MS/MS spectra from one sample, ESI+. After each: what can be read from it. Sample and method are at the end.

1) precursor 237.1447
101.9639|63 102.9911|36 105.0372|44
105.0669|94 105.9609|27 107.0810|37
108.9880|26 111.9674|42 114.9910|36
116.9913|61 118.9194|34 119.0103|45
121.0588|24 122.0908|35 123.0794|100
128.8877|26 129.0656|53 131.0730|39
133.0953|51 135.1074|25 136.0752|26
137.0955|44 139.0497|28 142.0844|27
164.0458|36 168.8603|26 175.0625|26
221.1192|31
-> Small ions: 107.0810 C3H11N2O2+. No confident formula. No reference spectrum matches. Retention time: 764 s.

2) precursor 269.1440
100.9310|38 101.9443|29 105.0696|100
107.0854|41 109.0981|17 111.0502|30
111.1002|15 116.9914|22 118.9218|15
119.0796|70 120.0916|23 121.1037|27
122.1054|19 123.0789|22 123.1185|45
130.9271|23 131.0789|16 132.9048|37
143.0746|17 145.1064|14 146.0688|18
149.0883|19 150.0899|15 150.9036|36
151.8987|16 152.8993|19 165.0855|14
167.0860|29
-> No confident formula. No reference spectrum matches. Retention time: 765 s.

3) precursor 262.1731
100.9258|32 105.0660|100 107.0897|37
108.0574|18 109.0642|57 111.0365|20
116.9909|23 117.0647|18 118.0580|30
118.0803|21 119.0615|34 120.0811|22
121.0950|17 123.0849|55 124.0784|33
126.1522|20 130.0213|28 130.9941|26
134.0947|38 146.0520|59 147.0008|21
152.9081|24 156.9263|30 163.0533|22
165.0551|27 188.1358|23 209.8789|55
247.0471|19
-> Small ions: 117.0647 C4H9N2O2+. No confident formula. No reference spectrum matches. Retention time: 783 s.

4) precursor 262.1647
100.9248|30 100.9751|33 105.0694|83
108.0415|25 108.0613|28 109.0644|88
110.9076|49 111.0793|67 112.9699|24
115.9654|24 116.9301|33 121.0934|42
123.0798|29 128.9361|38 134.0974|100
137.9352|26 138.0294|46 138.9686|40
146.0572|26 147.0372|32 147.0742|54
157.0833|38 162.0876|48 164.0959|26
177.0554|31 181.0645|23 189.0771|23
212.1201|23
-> Small ions: 134.0974 C9H12N+. Ranked ion formulas (unconfirmed): C12H24NO5+ (score 0.20, explains 40%). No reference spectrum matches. Retention time: 789 s.

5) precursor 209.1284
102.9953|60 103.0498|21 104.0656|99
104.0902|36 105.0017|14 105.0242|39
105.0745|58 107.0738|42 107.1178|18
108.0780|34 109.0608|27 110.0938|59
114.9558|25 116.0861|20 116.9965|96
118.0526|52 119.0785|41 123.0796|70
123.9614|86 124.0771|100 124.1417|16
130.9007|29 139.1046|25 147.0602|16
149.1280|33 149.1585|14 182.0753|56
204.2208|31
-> Ion formula probably C11H17N2O2+. Much of the strong signal is not assigned to this ion. Retention time: 790 s.

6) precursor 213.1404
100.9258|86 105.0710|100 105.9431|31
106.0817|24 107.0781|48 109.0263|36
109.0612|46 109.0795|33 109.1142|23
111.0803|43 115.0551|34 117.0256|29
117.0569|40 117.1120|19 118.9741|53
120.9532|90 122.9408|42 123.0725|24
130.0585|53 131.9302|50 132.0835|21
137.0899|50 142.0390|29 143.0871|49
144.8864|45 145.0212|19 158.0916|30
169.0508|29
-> Small ions: 115.0551 C9H7+, 105.0710 C8H9+. No confident formula. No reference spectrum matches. Retention time: 798 s.

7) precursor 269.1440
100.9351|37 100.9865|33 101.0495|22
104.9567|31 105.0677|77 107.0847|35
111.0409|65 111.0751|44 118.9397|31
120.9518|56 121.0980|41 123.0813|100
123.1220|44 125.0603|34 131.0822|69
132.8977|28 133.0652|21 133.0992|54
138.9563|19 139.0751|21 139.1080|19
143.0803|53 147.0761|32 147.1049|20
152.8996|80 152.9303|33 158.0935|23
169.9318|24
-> Small ions: 147.0761 C5H11N2O3+. No confident formula. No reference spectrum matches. Retention time: 800 s.

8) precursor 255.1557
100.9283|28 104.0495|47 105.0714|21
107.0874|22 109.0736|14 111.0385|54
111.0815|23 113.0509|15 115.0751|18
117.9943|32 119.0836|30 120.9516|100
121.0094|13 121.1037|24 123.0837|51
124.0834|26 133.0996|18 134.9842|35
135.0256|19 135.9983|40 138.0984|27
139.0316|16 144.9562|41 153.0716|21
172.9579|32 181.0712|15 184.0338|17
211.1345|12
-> No confident formula. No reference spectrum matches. Retention time: 801 s.

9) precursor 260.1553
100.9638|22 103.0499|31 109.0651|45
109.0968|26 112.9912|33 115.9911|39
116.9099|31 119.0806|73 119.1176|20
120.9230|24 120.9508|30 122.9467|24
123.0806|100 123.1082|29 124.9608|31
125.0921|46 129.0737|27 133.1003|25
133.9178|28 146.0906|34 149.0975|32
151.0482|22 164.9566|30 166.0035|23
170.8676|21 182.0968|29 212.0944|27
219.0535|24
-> Small ions: 119.1176 C5H15N2O+, 119.0806 C4H11N2O2+. No confident formula. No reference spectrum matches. Retention time: 803 s.

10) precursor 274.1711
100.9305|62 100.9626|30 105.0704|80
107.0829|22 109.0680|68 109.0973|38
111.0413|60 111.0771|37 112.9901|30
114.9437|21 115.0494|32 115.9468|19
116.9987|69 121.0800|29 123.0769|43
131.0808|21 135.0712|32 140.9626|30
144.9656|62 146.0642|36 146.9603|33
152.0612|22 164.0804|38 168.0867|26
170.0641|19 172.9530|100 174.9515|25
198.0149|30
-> No confident formula. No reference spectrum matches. Retention time: 817 s.

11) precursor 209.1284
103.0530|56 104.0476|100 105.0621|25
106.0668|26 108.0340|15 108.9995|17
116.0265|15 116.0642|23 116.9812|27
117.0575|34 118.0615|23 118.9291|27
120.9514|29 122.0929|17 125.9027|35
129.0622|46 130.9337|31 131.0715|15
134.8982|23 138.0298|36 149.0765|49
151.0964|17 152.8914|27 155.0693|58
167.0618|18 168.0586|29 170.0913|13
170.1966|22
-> Ion formula probably C11H17N2O2+. Much of the strong signal is not assigned to this ion. Retention time: 821 s.

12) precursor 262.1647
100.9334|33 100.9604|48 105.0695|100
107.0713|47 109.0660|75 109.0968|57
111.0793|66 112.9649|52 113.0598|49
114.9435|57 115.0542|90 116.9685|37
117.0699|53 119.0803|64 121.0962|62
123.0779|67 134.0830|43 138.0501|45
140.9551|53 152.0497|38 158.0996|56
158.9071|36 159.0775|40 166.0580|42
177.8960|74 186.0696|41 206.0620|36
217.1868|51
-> Ion formula probably C12H24NO5+. Another ion of the same compound would help confirm this. Much of the strong signal is not assigned to this ion. Retention time: 822 s.

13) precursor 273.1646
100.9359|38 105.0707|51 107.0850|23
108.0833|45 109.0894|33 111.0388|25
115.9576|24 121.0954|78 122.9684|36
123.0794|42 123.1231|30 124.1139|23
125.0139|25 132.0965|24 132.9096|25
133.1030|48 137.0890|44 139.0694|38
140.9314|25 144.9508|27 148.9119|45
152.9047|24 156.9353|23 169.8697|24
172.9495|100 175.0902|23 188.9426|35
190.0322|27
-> No confident formula. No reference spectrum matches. Retention time: 828 s.

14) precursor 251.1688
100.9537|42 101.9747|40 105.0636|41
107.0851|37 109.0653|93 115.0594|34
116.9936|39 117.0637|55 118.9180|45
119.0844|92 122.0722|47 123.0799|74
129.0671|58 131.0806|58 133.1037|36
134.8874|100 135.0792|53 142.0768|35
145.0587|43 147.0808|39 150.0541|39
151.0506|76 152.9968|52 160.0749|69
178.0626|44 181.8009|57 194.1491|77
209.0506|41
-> Small ions: 131.0806 C5H11N2O2+. No confident formula. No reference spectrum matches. Retention time: 830 s.

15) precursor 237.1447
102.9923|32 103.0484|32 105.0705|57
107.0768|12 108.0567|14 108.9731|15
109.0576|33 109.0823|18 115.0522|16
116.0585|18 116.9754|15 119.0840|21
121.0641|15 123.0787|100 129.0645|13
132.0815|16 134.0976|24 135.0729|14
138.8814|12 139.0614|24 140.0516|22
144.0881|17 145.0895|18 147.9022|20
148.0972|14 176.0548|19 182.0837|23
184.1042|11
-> Small ions: 148.0972 C6H14NO3+, 134.0976 C9H12N+, 132.0815 C9H10N+. No confident formula. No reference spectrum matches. Retention time: 834 s.

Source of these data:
Listed for the study as a whole: rat, mouse
Acquired on: 6530 QTOF/MS
Preparation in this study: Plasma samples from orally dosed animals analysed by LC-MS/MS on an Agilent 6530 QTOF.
Sample: time: 4 h; material: plasma
Data set: sildenafil oral dosing in vivo data at rat, mouse
